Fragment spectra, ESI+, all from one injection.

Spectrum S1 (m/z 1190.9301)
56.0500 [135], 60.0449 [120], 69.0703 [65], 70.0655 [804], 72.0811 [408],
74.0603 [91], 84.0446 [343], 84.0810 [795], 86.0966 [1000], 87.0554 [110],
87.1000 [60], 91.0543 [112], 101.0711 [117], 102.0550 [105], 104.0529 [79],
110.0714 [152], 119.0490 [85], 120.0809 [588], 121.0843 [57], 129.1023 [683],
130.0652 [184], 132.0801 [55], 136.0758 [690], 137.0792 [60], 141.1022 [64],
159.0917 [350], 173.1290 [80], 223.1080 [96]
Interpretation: Low-mass fragments fit 173.1290 C8H17N2O2+, 159.0917 C10H11N2+, 141.1022 C7H13N2O+, 136.0758 C8H10NO+, 130.0652 C9H8N+, 129.1023 C6H13N2O+, 120.0809 C8H10N+, 110.0714 C5H8N3+, 102.0550 C4H8NO2+, 101.0711 C4H9N2O+, 91.0543 C7H7+, 87.0554 C3H7N2O+, 86.0966 C5H12N+, 84.0810 C5H10N+, 84.0446 C4H6NO+, 74.0603 C3H8NO+, 72.0811 C4H10N+, 70.0655 C4H8N+, 69.0703 C5H9+, 60.0449 C2H6NO+, 56.0500 C3H6N+. Commonly read as 159.0917 (tryptophan immonium), 136.0758 (tyrosine immonium), 130.0652 (indole methylene), though other structures fit. No formula scored well. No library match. Retention time: 283 s.

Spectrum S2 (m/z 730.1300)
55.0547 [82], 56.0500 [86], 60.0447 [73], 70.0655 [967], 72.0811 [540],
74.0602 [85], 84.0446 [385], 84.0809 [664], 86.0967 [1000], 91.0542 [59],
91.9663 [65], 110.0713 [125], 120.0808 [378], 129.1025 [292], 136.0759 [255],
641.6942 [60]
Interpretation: Low-mass fragments fit 136.0759 C8H10NO+, 129.1025 C6H13N2O+, 120.0808 C8H10N+, 110.0713 C5H8N3+, 91.0542 C7H7+, 86.0967 C5H12N+, 84.0809 C5H10N+, 84.0446 C4H6NO+, 74.0602 C3H8NO+, 72.0811 C4H10N+, 70.0655 C4H8N+, 60.0447 C2H6NO+, 56.0500 C3H6N+, 55.0547 C4H7+. Commonly read as 136.0759 (tyrosine immonium), 120.0808 (phenylalanine immonium), 86.0967 (leucine or isoleucine immonium), though other structures fit. Tentative formulas, best first: C19H33N5O23P+ 0.27. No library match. Retention time: 283 s.

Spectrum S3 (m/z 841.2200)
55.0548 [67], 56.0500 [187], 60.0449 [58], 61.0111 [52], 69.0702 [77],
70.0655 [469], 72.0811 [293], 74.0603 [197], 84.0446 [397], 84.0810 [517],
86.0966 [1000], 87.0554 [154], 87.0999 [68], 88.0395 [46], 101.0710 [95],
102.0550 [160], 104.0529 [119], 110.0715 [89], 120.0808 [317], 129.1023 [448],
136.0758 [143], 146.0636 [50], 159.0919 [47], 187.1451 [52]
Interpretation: Low-mass fragments fit 136.0758 C8H10NO+, 129.1023 C6H13N2O+, 120.0808 C8H10N+, 110.0715 C5H8N3+, 102.0550 C4H8NO2+, 101.0710 C4H9N2O+, 87.0554 C3H7N2O+, 86.0966 C5H12N+, 84.0810 C5H10N+, 84.0446 C4H6NO+, 74.0603 C3H8NO+, 72.0811 C4H10N+, 70.0655 C4H8N+, 69.0702 C5H9+, 60.0449 C2H6NO+, 56.0500 C3H6N+, 55.0548 C4H7+. Commonly read as 120.0808 (phenylalanine immonium), 86.0966 (leucine or isoleucine immonium), 84.0810 (lysine or pipecolate immonium), though other structures fit. No formula scored well. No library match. Retention time: 285 s.

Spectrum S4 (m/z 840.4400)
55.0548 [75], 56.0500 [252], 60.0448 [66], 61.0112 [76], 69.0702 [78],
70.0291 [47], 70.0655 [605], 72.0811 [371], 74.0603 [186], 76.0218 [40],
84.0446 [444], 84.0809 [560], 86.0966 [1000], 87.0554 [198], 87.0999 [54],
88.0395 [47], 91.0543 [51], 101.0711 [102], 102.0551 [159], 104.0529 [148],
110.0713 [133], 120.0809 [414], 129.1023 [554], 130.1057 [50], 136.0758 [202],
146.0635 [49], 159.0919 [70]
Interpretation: Low-mass fragments fit 159.0919 C10H11N2+, 136.0758 C8H10NO+, 129.1023 C6H13N2O+, 120.0809 C8H10N+, 110.0713 C5H8N3+, 102.0551 C4H8NO2+, 101.0711 C4H9N2O+, 91.0543 C7H7+, 87.0554 C3H7N2O+, 86.0966 C5H12N+, 84.0809 C5H10N+, 84.0446 C4H6NO+, 74.0603 C3H8NO+, 72.0811 C4H10N+, 70.0655 C4H8N+, 69.0702 C5H9+, 60.0448 C2H6NO+, 56.0500 C3H6N+, 55.0548 C4H7+. Commonly read as 136.0758 (tyrosine immonium), 120.0809 (phenylalanine immonium), 86.0966 (leucine or isoleucine immonium), though other structures fit. No formula scored well. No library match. Retention time: 286 s.

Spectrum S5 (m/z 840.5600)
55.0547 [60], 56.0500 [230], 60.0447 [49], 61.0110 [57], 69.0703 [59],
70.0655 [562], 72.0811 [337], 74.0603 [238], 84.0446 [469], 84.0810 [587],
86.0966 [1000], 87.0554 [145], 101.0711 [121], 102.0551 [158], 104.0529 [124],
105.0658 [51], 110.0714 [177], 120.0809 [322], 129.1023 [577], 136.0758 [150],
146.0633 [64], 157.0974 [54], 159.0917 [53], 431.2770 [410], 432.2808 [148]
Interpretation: Low-mass fragments fit 159.0917 C10H11N2+, 157.0974 C7H13N2O2+, 136.0758 C8H10NO+, 129.1023 C6H13N2O+, 120.0809 C8H10N+, 110.0714 C5H8N3+, 105.0658 C3H9N2O2+, 102.0551 C4H8NO2+, 101.0711 C4H9N2O+, 87.0554 C3H7N2O+, 86.0966 C5H12N+, 84.0810 C5H10N+, 84.0446 C4H6NO+, 74.0603 C3H8NO+, 72.0811 C4H10N+, 70.0655 C4H8N+, 69.0703 C5H9+, 56.0500 C3H6N+, 55.0547 C4H7+. Commonly read as 120.0809 (phenylalanine immonium), 110.0714 (histidine immonium), 86.0966 (leucine or isoleucine immonium), though other structures fit. No formula scored well. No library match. Retention time: 296 s.

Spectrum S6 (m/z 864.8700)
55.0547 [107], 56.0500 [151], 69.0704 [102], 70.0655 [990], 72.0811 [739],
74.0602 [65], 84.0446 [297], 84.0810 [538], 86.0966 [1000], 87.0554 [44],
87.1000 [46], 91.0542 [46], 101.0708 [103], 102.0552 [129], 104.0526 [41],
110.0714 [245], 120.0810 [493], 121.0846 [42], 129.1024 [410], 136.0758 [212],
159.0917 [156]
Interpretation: Low-mass fragments fit 159.0917 C10H11N2+, 136.0758 C8H10NO+, 129.1024 C6H13N2O+, 120.0810 C8H10N+, 110.0714 C5H8N3+, 102.0552 C4H8NO2+, 101.0708 C4H9N2O+, 86.0966 C5H12N+, 84.0810 C5H10N+, 84.0446 C4H6NO+, 74.0602 C3H8NO+, 72.0811 C4H10N+, 70.0655 C4H8N+, 69.0704 C5H9+, 56.0500 C3H6N+, 55.0547 C4H7+. Commonly read as 159.0917 (tryptophan immonium), 136.0758 (tyrosine immonium), 120.0810 (phenylalanine immonium), though other structures fit. No formula scored well. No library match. Retention time: 296 s.

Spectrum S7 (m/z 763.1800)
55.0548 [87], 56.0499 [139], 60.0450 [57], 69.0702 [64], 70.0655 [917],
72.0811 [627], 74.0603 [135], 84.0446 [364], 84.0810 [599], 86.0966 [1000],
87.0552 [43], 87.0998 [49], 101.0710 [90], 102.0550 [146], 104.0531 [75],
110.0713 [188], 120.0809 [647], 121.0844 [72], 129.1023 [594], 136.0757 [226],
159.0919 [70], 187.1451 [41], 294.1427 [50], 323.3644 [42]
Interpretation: Low-mass fragments fit 159.0919 C10H11N2+, 136.0757 C8H10NO+, 129.1023 C6H13N2O+, 120.0809 C8H10N+, 110.0713 C5H8N3+, 102.0550 C4H8NO2+, 101.0710 C4H9N2O+, 86.0966 C5H12N+, 84.0810 C5H10N+, 84.0446 C4H6NO+, 74.0603 C3H8NO+, 72.0811 C4H10N+, 70.0655 C4H8N+, 69.0702 C5H9+, 60.0450 C2H6NO+, 56.0499 C3H6N+, 55.0548 C4H7+. Commonly read as 136.0757 (tyrosine immonium), 120.0809 (phenylalanine immonium), 110.0713 (histidine immonium), though other structures fit. No formula scored well. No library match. Retention time: 303 s.

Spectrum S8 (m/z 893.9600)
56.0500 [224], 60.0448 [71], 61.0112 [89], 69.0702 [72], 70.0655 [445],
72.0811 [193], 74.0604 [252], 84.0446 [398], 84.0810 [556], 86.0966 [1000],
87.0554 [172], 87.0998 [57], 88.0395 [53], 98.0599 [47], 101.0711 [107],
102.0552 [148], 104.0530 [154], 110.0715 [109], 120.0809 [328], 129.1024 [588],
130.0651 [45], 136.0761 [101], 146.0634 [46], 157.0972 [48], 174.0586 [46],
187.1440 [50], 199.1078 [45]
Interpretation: Low-mass fragments fit 136.0761 C8H10NO+, 129.1024 C6H13N2O+, 120.0809 C8H10N+, 110.0715 C5H8N3+, 102.0552 C4H8NO2+, 101.0711 C4H9N2O+, 88.0395 C3H6NO2+, 87.0554 C3H7N2O+, 86.0966 C5H12N+, 84.0810 C5H10N+, 84.0446 C4H6NO+, 74.0604 C3H8NO+, 72.0811 C4H10N+, 70.0655 C4H8N+, 69.0702 C5H9+, 60.0448 C2H6NO+, 56.0500 C3H6N+. Commonly read as 120.0809 (phenylalanine immonium), 86.0966 (leucine or isoleucine immonium), 84.0810 (lysine or pipecolate immonium), though other structures fit. No formula scored well. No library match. Retention time: 305 s.

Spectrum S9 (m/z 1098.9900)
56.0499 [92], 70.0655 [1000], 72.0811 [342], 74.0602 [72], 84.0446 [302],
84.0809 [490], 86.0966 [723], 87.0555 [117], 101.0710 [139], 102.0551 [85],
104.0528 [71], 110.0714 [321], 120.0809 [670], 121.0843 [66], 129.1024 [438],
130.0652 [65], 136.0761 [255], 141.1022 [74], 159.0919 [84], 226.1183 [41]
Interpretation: Low-mass fragments fit 159.0919 C10H11N2+, 141.1022 C7H13N2O+, 136.0761 C8H10NO+, 130.0652 C9H8N+, 129.1024 C6H13N2O+, 120.0809 C8H10N+, 110.0714 C5H8N3+, 102.0551 C4H8NO2+, 101.0710 C4H9N2O+, 87.0555 C3H7N2O+, 86.0966 C5H12N+, 84.0809 C5H10N+, 84.0446 C4H6NO+, 74.0602 C3H8NO+, 72.0811 C4H10N+, 70.0655 C4H8N+, 56.0499 C3H6N+. Commonly read as 136.0761 (tyrosine immonium), 120.0809 (phenylalanine immonium), 110.0714 (histidine immonium), though other structures fit. No formula scored well. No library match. Retention time: 307 s.

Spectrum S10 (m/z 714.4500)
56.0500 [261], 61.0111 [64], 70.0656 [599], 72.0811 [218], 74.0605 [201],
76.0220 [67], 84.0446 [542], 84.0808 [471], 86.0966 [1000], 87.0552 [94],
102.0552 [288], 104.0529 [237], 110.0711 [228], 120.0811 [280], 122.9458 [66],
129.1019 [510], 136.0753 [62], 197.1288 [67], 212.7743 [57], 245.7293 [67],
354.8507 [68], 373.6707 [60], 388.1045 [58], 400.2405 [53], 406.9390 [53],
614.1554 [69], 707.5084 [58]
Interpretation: Low-mass fragments fit 120.0811 C8H10N+, 110.0711 C5H8N3+, 102.0552 C4H8NO2+, 87.0552 C3H7N2O+, 86.0966 C5H12N+, 84.0808 C5H10N+, 84.0446 C4H6NO+, 74.0605 C3H8NO+, 72.0811 C4H10N+, 70.0656 C4H8N+, 56.0500 C3H6N+. Commonly read as 120.0811 (phenylalanine immonium), 110.0711 (histidine immonium), 86.0966 (leucine or isoleucine immonium), though other structures fit. No formula scored well. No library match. Retention time: 342 s.

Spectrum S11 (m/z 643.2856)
67.0546 [53] C5H7+, 93.0700 [107] C7H9+, 119.0850 [96] C9H11+, 283.0191 [1000] C6H13NaO9P+, 361.2747 [110] C23H37O3+
Interpretation: Probably LPI 20:4, C29H49O12P, as [M+Na]+. Estimated probability 0.72. Retention time: 348 s.

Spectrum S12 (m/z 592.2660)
67.0546 [99] C5H7+, 91.0538 [61] C7H7+, 91.9260 [67], 91.9309 [65], 110.0217 [147] C3H5NNaO2+,
120.9661 [383], 196.0616 [60] C9H10NO4+, 207.9988 [1000] C3H8NNaO6P+, 423.4428 [73]
Interpretation: A weak lead: LPS 22:6, C28H44NO9P, [M+Na]+. Estimated probability 0.51. Retention time: 353 s.

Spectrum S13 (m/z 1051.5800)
62.0605 [814] C2H8NO+, 67.0546 [170] C5H7+, 79.0545 [177] C6H7+, 81.0702 [51] C6H9+, 86.0965 [175] C5H12N+,
91.0544 [273] C7H7+, 93.0700 [165] C7H9+, 95.0856 [99] C7H11+, 98.9844 [94] H4O4P+, 105.0699 [92] C8H9+,
107.0859 [50] C8H11+, 117.0697 [57] C9H9+, 119.0858 [193] C9H11+, 119.9179 [49], 131.0856 [56] C10H11+,
133.1012 [56] C10H13+, 145.1014 [78] C11H13+, 184.0735 [70] C5H15NO4P+, 198.0529 [78] C5H13NO5P+, 311.2382 [56],
354.2800 [83] C24H36NO+, 385.2744 [1000], 408.0336 [52], 508.2836 [262], 526.2925 [238],
527.2941 [52], 598.5384 [52], 734.2953 [51]
Interpretation: Ion formula probably C54H89N2O14P2+. Estimated probability 0.87. Retention time: 358 s.

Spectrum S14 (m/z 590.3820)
86.0965 [135] C5H12N+, 89.0597 [253], 104.1070 [1000] C5H14NO+, 133.0860 [71], 143.1501 [62],
184.0735 [946] C5H15NO4P+, 252.7642 [72], 448.2318 [83], 462.2903 [71]
Interpretation: C30H57NO8P+; most likely C30H56NO8P as [M+H]+. No structure assigned. Likely class: Glycerophospholipids. Estimated probability 0.79. Retention time: 403 s.

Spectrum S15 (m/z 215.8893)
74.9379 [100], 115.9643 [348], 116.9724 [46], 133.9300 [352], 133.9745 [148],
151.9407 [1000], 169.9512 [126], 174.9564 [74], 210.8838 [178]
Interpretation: Reads as inorganic or metal-containing ion. Estimated probability 0.80. Retention time: 713 s.

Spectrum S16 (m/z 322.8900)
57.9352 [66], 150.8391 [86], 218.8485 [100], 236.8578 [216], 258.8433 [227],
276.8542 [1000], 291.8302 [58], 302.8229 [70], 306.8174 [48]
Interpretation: Reads as inorganic or metal-containing ion. Estimated probability 0.80. Retention time: 714 s.

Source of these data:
Organism: Mus musculus
MS platform: Q Exactive
Extract: methanol-water (1:1)
Method: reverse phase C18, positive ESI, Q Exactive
Material: liver
Data set: ABX 3D Mouse Plates 1-16
